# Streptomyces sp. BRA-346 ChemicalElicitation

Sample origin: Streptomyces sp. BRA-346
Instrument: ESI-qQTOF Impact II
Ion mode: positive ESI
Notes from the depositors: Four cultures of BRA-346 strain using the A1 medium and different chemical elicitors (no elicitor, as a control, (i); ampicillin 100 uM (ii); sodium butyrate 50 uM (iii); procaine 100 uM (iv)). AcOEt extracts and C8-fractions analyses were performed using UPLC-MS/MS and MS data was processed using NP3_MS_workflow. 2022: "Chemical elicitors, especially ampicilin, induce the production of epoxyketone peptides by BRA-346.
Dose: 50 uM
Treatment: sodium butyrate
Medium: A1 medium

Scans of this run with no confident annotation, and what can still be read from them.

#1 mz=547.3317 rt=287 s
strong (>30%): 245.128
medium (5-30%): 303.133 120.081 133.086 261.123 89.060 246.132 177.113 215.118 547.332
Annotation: By mass alone: 133.086 C6H13O3+, 120.081 C8H10N+, 89.060 C4H9O2+. Possible markers: 133.086 (polyethylene glycol unit), 120.081 (phenylalanine immonium). No formula scored well. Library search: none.

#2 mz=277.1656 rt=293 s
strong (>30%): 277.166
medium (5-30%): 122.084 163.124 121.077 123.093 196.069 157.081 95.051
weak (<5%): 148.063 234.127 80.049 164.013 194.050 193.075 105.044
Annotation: By mass alone: 105.044 C6H5N2+, 80.049 C5H6N+. Ranked ion formulas (unconfirmed): C14H21N4O2+ (score 0.12, explains 49%). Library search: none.

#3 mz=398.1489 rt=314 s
strong (>30%): 266.107 [C11H16N5OS+] 182.050 [C6H8N5S+] 398.149 [precursor]
medium (5-30%): 267.109 134.046 [C5H4N5+] 183.052 248.097 [C11H14N5S+]
weak (<5%): 165.023 [C6H5N4S+]
Annotation: [M+H]+ of C16H23N5O5S; best candidate, uncertain: 2-Methylthioribosyl-trans-zeatin, CSc1nc(NCC=C(C)CO)c2ncn(C3OC(CO)C(O)C3O)c2n1. Confidence 0.69.
Candidates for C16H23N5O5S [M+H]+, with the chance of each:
  2-Methylthioribosyl-trans-zeatin, CSc1nc(NCC=C(C)CO)c2ncn(C3OC(CO)C(O)C3O)c2n1: 0.69
  something else: 0.31

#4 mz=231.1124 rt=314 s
strong (>30%): 135.056 [C7H7N2O+] 213.102 [C13H13N2O+]
medium (5-30%): 231.114 [precursor] 186.128 107.061 [C6H7N2+] 105.070 [C8H9+] 91.054 [C7H7+] 80.051 214.106 144.044 [C9H6NO+] 103.055 153.065 [C7H9N2O2+] 136.059
weak (<5%): 115.056 116.053
Annotation: Likely formula C13H14N2O2 ([M+H]+, ion C13H15N2O2+). Confidence 0.86.

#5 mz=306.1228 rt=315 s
strong (>30%): 288.113 [C18H14N3O+] 306.123 [precursor]
medium (5-30%): 219.092 [C15H11N2+] 289.118 218.084 227.118 273.089 123.055 [C6H7N2O+] 244.087 [C16H10N3+] 290.092 [C17H12N3O2+]
weak (<5%): 206.085 258.100
Annotation: Likely formula C18H15N3O2 ([M+H]+, ion C18H16N3O2+). Confidence 0.83.

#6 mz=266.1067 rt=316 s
strong (>30%): 182.049 [C6H8N5S+] 79.021 [C2H7OS+] 266.104 [precursor] 134.047 [C5H4N5+]
medium (5-30%): 206.085 205.078 219.094 107.035 [C4H3N4+] 248.094 174.027 185.070 248.115 142.126 152.063 207.089 226.011 218.083 120.080 [C8H10N+]
Annotation: [M+H]+ of C11H15N5OS; best candidate, uncertain: CSc1nc(NCC=C(C)CO)c2[nH]cnc2n1. Confidence 0.66.
Candidates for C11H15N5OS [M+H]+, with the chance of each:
  CSc1nc(NCC=C(C)CO)c2[nH]cnc2n1: 0.66
  something else: 0.34

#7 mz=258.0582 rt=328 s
strong (>30%): 241.055 [C14H11NOS+•] 120.044 [C7H6NO+]
medium (5-30%): 117.059 258.058 [precursor] 148.022 [C8H6NS+] 141.001 [C6H5O2S+] 209.084 [C14H11NO+•] 152.967 134.957 196.955 132.044 [C8H6NO+] 180.081 [C13H10N+] 181.065 [C13H9O+] 181.083 242.058 118.065 [C8H8N+] 168.960 79.021
Annotation: Likely formula C14H11NO2S ([M+H]+, ion C14H12NO2S+). Confidence 0.73.
Candidates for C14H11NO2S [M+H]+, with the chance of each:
  1-(Phenylsulfonyl)-1H-indole, O=S(=O)(c1ccccc1)n1ccc2ccccc21: 0.44
  something else: 0.56

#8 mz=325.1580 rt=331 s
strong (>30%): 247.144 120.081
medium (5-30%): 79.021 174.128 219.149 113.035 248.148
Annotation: Ranked ion formulas (unconfirmed): C16H25N2O3S+ (score 0.81, explains 88%). The first would be C16H24N2O3S as [M+H]+. If C16H25N2O3S+: assigned ions: 247.144 C14H19N2O2+, 219.149 C13H19N2O+, 174.128 C12H16N+, 120.081 C8H10N+, 113.035 C4H5N2O2+, 79.021 C2H7OS+. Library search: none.

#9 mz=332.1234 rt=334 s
strong (>30%): 332.124 [precursor] 229.097 [C13H13N2O2+]
medium (5-30%): 201.102 [C12H13N2O+] 183.091 [C12H11N2+]
weak (<5%): 226.097 [C13H12N3O+] 173.071 [C10H9N2O+] 175.086 [C10H11N2O+] 173.108 [C11H13N2+] 272.104 [C14H14N3O3+] 157.077 [C10H9N2+] 230.103 271.107 [C15H15N2O3+] 186.079 79.021 211.087 [C13H11N2O+] 213.101 [C13H13N2O+]
Annotation: Likely formula C16H17N3O5 ([M+H]+, ion C16H18N3O5+). Confidence 0.74.

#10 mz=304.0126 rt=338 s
strong (>30%): 304.013 [precursor] 243.992 [C9H10NOS3+] 210.005 [C9H8NOS2+]
medium (5-30%): 252.014 [C11H10NO2S2+] 286.003 [C11H12NO2S3+] 180.047 [C9H10NOS+] 198.004 [C8H8NOS2+] 182.009 [C8H8NS2+] 258.007 [C10H12NOS3+] 195.989 [C8H6NOS2+] 167.994 [C7H6NS2+] 169.002 [C7H7NS2+•] 287.009 211.012 [C9H9NOS2+•] 244.996 194.029 245.990
weak (<5%): 228.968
Annotation: Likely formula C11H13NO3S3 ([M+H]+, ion C11H14NO3S3+). Confidence 0.77.

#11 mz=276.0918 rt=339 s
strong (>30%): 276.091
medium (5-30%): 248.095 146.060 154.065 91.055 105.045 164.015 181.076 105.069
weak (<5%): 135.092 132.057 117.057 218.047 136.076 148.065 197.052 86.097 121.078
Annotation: By mass alone: 136.076 C8H10NO+, 105.045 C6H5N2+, 86.097 C5H12N+. Possible markers: 136.076 (tyrosine immonium), 86.097 (leucine or isoleucine immonium). No formula scored well. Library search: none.

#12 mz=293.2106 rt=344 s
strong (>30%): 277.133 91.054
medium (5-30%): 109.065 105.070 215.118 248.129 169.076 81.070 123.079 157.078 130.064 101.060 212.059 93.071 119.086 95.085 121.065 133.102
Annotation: Tentative composition C18H29O3+. This ion alone may not settle the call. Some main peaks are unassigned, so the spectrum may be mixed.

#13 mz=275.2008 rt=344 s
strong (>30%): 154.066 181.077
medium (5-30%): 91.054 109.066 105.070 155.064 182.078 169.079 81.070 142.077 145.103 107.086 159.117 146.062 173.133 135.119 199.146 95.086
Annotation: Tentative composition C18H27O2+.

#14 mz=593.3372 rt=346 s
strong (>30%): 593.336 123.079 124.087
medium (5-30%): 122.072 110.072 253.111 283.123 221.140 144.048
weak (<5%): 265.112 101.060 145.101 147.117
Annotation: By mass alone: 124.087 C6H10N3+, 101.060 C5H9O2+. No formula scored well. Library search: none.

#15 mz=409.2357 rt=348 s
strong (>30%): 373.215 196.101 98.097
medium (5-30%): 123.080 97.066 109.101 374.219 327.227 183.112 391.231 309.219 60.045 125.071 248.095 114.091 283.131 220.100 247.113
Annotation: Losses from the precursor: 2 H2O to 373.215. By mass alone: 114.091 C6H12NO+, 109.101 C8H13+, 98.097 C6H12N+, 60.045 C2H6NO+. No formula scored well. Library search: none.

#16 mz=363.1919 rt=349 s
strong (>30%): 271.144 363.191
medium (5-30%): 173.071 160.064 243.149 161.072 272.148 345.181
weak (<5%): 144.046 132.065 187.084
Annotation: Losses from the precursor: H2O to 345.181. Ranked ion formulas (unconfirmed): C19H27N2O5+ (score 0.60, explains 90%). The first would be C19H26N2O5 as [M+H]+. If C19H27N2O5+: peaks explained: 345.181 C19H25N2O4+, 271.144 C16H19N2O2+, 243.149 C15H19N2O+, 173.071 C10H9N2O+, 161.072 C9H9N2O+, 132.065 C5H10NO3+. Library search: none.

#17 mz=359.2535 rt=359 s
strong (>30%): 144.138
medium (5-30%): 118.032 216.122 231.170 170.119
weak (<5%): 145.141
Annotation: Ranked ion formulas (unconfirmed): C18H35N2O5+ (score 0.90, explains 64%). The first would be C18H34N2O5 as [M+H]+. If C18H35N2O5+: fragments: 231.170 C11H23N2O3+, 216.122 C10H18NO4+, 144.138 C8H18NO+. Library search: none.

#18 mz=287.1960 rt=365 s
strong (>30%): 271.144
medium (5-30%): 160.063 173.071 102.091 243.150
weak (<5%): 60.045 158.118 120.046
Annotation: Tentative composition C14H27N2O4+. This ion alone may not settle the call. Some main peaks are unassigned, so the spectrum may be mixed.

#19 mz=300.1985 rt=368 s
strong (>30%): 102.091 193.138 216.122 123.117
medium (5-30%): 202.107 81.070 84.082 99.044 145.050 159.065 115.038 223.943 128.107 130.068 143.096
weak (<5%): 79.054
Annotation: By mass alone: 128.107 C7H14NO+, 123.117 C9H15+, 102.091 C5H12NO+, 81.070 C6H9+. No formula scored well. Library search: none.

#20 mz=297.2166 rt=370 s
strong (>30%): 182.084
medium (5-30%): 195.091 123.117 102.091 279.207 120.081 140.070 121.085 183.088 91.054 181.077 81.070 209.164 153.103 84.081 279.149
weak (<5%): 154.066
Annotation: Tentative composition C16H29N2O3+.

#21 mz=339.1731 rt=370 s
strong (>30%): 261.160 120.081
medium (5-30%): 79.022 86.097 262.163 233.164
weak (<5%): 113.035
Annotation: Ranked ion formulas (unconfirmed): C17H27N2O3S+ (score 0.79, explains 84%). The first would be C17H26N2O3S as [M+H]+. If C17H27N2O3S+: peaks explained: 261.160 C15H21N2O2+, 233.164 C14H21N2O+, 120.081 C8H10N+, 113.035 C4H5N2O2+, 86.097 C5H12N+, 79.022 C2H7OS+. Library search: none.

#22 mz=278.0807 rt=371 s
strong (>30%): 105.034 [C7H5O+]
medium (5-30%): 250.086 [C16H12NO2+] 95.049 219.077 143.074 91.054 [C7H7+]
weak (<5%): 103.054 [C8H7+] 107.086
Annotation: Tentative composition C17H12NO3+. Confidence 0.70.
Candidates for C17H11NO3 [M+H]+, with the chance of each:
  O=C(NC1=CC(=O)c2ccccc2C1=O)c1ccccc1: 0.16
  something else: 0.84

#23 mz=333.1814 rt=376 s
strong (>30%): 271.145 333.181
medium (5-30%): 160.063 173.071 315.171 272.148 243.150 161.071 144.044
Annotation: Losses from the precursor: H2O to 315.171. Ranked ion formulas (unconfirmed): C18H25N2O4+ (score 0.44, explains 71%). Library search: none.

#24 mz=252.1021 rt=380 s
strong (>30%): 178.078 [C14H10+•] 179.086 [C14H11+]
medium (5-30%): 236.019 207.081 [C15H11O+] 157.031 137.071 180.088 88.953 109.075 175.033 235.077
weak (<5%): 105.043 197.098 103.056 152.062 206.092
Annotation: Tentative composition C16H14NO2+. This scan alone may not settle the call. Confidence 0.82.

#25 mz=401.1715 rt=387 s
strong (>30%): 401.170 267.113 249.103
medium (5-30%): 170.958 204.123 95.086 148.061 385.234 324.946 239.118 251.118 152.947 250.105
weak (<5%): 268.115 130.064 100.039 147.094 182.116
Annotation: Losses from the precursor: C6H10O5 to 239.118. By mass alone: 100.039 C4H6NO2+, 95.086 C7H11+. No formula scored well. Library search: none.
